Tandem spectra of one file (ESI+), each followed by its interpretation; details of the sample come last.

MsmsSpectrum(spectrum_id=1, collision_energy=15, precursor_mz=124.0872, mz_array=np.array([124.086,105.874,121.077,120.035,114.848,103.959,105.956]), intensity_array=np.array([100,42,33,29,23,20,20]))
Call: Composition C6H10N3+; not identified further. A better scan would help confirm this. Retention 10.8 min.

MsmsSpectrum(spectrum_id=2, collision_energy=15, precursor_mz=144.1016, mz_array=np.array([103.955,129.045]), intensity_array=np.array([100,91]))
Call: Ion formula probably C7H14NO2+. Some main peaks are unassigned, so the spectrum may be mixed. The spectrum may be mixed. Retention 10.4 min.

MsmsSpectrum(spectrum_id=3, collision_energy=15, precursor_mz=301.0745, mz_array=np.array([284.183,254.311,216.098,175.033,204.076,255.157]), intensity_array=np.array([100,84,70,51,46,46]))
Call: Composition C18H15NaOP+; not identified further. Another ion of the same compound would help confirm this. Some main peaks are unassigned, so the spectrum may be mixed. The spectrum may be mixed. Retention 10.6 min.

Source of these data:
Instrument: Waters SYNAPT G2-S
